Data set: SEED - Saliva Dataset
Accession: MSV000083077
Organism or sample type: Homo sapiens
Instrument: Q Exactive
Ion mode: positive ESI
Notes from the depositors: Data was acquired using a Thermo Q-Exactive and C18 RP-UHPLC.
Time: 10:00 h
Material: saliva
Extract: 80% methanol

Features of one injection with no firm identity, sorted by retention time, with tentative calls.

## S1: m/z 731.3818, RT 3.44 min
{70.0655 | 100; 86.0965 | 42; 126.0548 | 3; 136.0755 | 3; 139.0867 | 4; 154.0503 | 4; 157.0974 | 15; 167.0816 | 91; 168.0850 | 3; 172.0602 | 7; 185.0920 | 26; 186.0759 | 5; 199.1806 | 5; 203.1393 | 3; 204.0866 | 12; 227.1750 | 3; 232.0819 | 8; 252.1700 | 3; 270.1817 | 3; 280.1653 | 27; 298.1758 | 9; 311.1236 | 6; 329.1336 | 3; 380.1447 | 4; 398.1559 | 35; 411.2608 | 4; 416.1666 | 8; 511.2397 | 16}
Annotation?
Low-mass fragments fit 167.0816 C8H11N2O2+, 157.0974 C7H13N2O2+, 86.0965 C5H12N+, 70.0655 C4H8N+.

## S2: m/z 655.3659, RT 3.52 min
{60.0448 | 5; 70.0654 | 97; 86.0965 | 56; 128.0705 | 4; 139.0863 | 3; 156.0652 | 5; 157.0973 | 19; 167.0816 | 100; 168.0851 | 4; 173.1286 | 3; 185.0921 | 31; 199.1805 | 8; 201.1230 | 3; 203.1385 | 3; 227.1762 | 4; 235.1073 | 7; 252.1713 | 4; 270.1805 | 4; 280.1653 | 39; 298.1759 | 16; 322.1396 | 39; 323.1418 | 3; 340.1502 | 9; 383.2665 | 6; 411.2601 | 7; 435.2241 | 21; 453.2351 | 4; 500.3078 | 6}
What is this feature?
Low-mass fragments fit 167.0816 C8H11N2O2+, 157.0973 C7H13N2O2+, 86.0965 C5H12N+, 70.0654 C4H8N+.

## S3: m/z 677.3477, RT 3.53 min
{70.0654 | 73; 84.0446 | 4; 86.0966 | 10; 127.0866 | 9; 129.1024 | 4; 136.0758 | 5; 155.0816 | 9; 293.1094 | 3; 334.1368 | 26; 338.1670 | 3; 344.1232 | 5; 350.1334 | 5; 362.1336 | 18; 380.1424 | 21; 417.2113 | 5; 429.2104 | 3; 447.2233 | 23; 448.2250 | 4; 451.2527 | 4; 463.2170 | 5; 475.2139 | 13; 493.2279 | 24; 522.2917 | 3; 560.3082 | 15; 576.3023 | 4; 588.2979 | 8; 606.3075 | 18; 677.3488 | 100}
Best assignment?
Low-mass fragments fit 155.0816 C7H11N2O2+, 136.0758 C8H10NO+, 129.1024 C6H13N2O+, 127.0866 C6H11N2O+, 86.0966 C5H12N+, 84.0446 C4H6NO+, 70.0654 C4H8N+.

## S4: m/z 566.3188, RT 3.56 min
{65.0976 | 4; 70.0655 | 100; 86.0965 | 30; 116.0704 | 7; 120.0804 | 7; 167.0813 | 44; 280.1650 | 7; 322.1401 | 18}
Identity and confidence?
Low-mass fragments fit 120.0804 C8H10N+, 116.0704 C5H10NO2+, 86.0965 C5H12N+, 70.0655 C4H8N+.

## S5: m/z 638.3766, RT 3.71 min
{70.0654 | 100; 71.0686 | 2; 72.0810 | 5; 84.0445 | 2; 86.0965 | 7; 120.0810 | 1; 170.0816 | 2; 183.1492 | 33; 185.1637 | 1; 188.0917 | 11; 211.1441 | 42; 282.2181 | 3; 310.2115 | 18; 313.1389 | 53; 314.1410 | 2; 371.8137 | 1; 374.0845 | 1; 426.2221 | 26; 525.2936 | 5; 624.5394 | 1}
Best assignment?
Tentative composition C31H52N5O9+. Estimated probability 0.70.
Peak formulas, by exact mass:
m/z 426.2221 C20H32N3O7+
m/z 313.1389 C14H21N2O6+
m/z 310.2115 C16H28N3O3+
m/z 211.1441 C11H19N2O2+
m/z 188.0917 C8H14NO4+
m/z 183.1492 C10H19N2O+
m/z 86.0965 C5H12N+
m/z 72.0810 C4H10N+
m/z 70.0654 C4H8N+

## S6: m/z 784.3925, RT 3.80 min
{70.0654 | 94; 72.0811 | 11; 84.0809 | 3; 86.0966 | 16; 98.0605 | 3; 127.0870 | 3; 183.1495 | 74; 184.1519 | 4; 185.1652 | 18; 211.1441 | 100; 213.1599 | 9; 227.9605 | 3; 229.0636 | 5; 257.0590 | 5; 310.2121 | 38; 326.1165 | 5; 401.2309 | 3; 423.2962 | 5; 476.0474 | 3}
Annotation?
Low-mass fragments fit 86.0966 C5H12N+, 72.0811 C4H10N+, 70.0654 C4H8N+.

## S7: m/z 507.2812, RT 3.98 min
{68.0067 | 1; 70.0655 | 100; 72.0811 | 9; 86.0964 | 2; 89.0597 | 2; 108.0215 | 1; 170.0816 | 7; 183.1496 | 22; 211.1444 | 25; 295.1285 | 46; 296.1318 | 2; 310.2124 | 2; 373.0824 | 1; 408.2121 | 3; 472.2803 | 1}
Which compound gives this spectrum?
Tentative formulas, best first: C25H39N4O7+ (90% of fragment height). Low-mass fragments fit 170.0816 C8H12NO3+, 72.0811 C4H10N+, 70.0655 C4H8N+.

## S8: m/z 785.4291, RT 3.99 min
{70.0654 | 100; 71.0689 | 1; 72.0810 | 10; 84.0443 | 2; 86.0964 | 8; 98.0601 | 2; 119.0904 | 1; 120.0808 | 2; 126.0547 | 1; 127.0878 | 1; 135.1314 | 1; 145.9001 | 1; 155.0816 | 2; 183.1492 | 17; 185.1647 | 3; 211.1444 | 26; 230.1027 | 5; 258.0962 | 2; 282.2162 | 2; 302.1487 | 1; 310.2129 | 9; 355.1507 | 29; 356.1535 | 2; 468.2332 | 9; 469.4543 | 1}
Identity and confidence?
Low-mass fragments fit 86.0964 C5H12N+, 72.0810 C4H10N+, 70.0654 C4H8N+.

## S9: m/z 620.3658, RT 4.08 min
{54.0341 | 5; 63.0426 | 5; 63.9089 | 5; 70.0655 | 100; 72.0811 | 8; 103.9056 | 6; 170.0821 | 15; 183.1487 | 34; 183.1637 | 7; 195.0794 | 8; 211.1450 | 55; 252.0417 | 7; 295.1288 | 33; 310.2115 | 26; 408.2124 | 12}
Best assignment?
Tentative formulas, best first: C29H55N3O9P+ (88% of fragment height). Low-mass fragments fit 72.0811 C4H10N+, 70.0655 C4H8N+, 54.0341 C3H4N+.

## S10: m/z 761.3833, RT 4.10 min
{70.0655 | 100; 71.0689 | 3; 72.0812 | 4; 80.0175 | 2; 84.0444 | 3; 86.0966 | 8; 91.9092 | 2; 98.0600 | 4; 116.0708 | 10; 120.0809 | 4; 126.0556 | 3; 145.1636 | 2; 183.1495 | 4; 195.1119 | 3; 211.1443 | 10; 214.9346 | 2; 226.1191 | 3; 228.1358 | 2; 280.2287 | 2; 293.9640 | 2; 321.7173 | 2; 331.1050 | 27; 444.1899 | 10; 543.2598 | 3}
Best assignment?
Low-mass fragments fit 116.0708 C5H10NO2+, 86.0966 C5H12N+, 70.0655 C4H8N+.

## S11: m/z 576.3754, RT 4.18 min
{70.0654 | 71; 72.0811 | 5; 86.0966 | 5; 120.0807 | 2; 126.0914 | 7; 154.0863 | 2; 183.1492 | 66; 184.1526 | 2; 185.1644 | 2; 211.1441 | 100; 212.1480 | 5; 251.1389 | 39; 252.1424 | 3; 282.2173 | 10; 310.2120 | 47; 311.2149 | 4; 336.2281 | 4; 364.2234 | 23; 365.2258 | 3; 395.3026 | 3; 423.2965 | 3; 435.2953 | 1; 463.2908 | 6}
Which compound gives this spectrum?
Tentative composition C30H50N5O6+. Estimated probability 0.73.
Peak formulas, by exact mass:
m/z 463.2908 C24H39N4O5+
m/z 364.2234 C19H30N3O4+
m/z 336.2281 C18H30N3O3+
m/z 310.2120 C16H28N3O3+
m/z 282.2173 C15H28N3O2+
m/z 251.1389 C13H19N2O3+
m/z 211.1441 C11H19N2O2+
m/z 183.1492 C10H19N2O+
m/z 126.0914 C7H12NO+
m/z 86.0966 C5H12N+
m/z 72.0811 C4H10N+
m/z 70.0654 C4H8N+

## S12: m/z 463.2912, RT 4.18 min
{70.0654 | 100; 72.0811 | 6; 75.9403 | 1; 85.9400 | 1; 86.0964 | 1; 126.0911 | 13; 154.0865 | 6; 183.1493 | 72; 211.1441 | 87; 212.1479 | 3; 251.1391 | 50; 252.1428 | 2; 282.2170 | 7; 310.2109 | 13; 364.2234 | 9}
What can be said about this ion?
Tentative composition C24H39N4O5+. Estimated probability 0.56.
Peak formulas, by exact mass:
m/z 364.2234 C19H30N3O4+
m/z 282.2170 C15H28N3O2+
m/z 251.1391 C13H19N2O3+
m/z 211.1441 C11H19N2O2+
m/z 183.1493 C10H19N2O+
m/z 154.0865 C8H12NO2+
m/z 126.0911 C7H12NO+
m/z 72.0811 C4H10N+
m/z 70.0654 C4H8N+

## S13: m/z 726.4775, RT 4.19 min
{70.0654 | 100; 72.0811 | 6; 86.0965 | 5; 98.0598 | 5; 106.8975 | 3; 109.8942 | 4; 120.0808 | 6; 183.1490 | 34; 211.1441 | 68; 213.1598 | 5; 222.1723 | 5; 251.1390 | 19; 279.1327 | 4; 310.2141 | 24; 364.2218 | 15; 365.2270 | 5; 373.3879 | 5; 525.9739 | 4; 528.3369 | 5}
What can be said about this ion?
Low-mass fragments fit 120.0808 C8H10N+, 86.0965 C5H12N+, 72.0811 C4H10N+, 70.0654 C4H8N+.

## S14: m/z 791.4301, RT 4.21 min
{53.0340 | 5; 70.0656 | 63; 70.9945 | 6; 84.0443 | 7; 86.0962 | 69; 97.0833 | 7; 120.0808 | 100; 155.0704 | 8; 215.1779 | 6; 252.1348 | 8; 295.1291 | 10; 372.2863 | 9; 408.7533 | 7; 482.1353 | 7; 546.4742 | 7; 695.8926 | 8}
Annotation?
Low-mass fragments fit 155.0704 C8H11O3+, 120.0808 C8H10N+, 86.0962 C5H12N+, 84.0443 C4H6NO+, 70.0656 C4H8N+.

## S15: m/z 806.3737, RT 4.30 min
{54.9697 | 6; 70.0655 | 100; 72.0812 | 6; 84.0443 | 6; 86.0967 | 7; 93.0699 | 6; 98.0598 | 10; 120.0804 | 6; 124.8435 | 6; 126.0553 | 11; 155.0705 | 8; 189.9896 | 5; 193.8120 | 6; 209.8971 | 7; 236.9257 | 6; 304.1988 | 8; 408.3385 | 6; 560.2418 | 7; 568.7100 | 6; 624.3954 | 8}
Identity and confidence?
Low-mass fragments fit 155.0705 C8H11O3+, 126.0553 C6H8NO2+, 120.0804 C8H10N+, 98.0598 C5H8NO+, 93.0699 C7H9+, 86.0967 C5H12N+, 84.0443 C4H6NO+, 72.0812 C4H10N+, 70.0655 C4H8N+.
